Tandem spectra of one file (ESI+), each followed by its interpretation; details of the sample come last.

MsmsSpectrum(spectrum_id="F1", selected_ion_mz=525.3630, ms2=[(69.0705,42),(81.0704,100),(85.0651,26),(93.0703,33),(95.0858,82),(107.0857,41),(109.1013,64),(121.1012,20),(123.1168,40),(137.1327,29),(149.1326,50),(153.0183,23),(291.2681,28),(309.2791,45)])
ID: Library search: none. No formula scored well. By mass alone: 149.1326 C11H17+, 137.1327 C10H17+, 123.1168 C9H15+, 121.1012 C9H13+, 109.1013 C8H13+, 107.0857 C8H11+, 95.0858 C7H11+, 93.0703 C7H9+, 85.0651 C5H9O+, 81.0704 C6H9+. Collision energy 27.5.

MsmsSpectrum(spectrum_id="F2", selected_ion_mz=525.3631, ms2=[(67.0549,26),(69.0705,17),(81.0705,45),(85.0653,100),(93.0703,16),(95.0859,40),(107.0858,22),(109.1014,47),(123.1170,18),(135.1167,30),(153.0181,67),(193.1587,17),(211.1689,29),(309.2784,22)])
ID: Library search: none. No formula scored well. By mass alone: 135.1167 C10H15+, 123.1170 C9H15+, 109.1014 C8H13+, 107.0858 C8H11+, 95.0859 C7H11+, 93.0703 C7H9+, 85.0653 C5H9O+. Collision energy 27.5.

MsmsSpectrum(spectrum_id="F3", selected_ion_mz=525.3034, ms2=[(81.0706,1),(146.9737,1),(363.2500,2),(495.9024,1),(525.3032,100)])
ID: Tentative composition C26H46NaO9+. (p = 0.89). Collision energy 27.5.
Peaks:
- 525.3032 C26H46NaO9+ precursor
- 363.2500 C20H36NaO4+
- 81.0706 C6H9+

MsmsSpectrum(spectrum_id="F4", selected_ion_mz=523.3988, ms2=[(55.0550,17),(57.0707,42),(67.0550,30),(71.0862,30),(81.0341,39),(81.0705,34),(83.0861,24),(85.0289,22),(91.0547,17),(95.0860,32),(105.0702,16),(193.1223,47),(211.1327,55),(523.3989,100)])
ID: Tentative composition C31H55O6+. (p = 0.81). Collision energy 27.5.
Peaks:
- 523.3989 C31H55O6+ precursor
- 211.1327 C12H19O3+
- 193.1223 C12H17O2+
- 105.0702 C8H9+
- 95.0860 C7H11+
- 91.0547 C7H7+
- 85.0289 C4H5O2+
- 83.0861 C6H11+
- 81.0705 C6H9+
- 81.0341 C5H5O+
- 71.0862 C5H11+
- 67.0550 C5H7+
- 57.0707 C4H9+
- 55.0550 C4H7+

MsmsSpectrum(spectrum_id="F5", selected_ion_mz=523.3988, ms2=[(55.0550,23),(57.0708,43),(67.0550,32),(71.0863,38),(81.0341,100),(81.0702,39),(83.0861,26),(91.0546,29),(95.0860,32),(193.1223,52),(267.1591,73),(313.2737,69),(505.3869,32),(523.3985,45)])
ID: Likely formula C31H54O6 ([M+H]+, ion C31H55O6+). (p = 0.82). Collision energy 27.5.
Peaks:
- 523.3985 C31H55O6+ precursor
- 313.2737 C19H37O3+
- 267.1591 C15H23O4+
- 193.1223 C12H17O2+
- 95.0860 C7H11+
- 91.0546 C7H7+
- 83.0861 C6H11+
- 81.0702 C6H9+
- 81.0341 C5H5O+
- 71.0863 C5H11+
- 67.0550 C5H7+
- 57.0708 C4H9+
- 55.0550 C4H7+

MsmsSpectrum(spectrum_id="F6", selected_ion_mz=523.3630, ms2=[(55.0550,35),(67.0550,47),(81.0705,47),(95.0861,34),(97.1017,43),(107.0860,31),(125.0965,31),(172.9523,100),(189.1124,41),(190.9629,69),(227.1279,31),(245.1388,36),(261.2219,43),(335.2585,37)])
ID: Ion formula C30H51O7+; adduct and structure open. (p = 0.92). Collision energy 27.5.
Peaks:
- 335.2585 C21H35O3+
- 261.2219 C18H29O+
- 245.1388 C12H21O5+
- 227.1279 C12H19O4+
- 189.1124 C9H17O4+
- 125.0965 C8H13O+
- 107.0860 C8H11+
- 97.1017 C7H13+
- 95.0861 C7H11+
- 81.0705 C6H9+
- 67.0550 C5H7+
- 55.0550 C4H7+

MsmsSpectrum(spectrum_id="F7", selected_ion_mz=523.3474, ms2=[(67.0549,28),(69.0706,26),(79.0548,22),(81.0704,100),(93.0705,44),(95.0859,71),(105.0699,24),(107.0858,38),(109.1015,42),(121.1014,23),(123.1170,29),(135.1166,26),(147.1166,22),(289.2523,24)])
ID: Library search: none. No formula scored well. By mass alone: 147.1166 C11H15+, 135.1166 C10H15+, 123.1170 C9H15+, 121.1014 C9H13+, 109.1015 C8H13+, 107.0858 C8H11+, 105.0699 C8H9+, 95.0859 C7H11+, 81.0704 C6H9+. Collision energy 27.5.

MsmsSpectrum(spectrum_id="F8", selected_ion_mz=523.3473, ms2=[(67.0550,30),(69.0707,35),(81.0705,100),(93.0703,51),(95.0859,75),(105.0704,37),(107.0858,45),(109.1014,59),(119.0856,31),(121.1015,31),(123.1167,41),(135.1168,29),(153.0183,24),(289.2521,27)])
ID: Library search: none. No formula scored well. By mass alone: 135.1168 C10H15+, 123.1167 C9H15+, 121.1015 C9H13+, 119.0856 C9H11+, 109.1014 C8H13+, 107.0858 C8H11+, 105.0704 C8H9+, 95.0859 C7H11+, 93.0703 C7H9+. Collision energy 27.5.
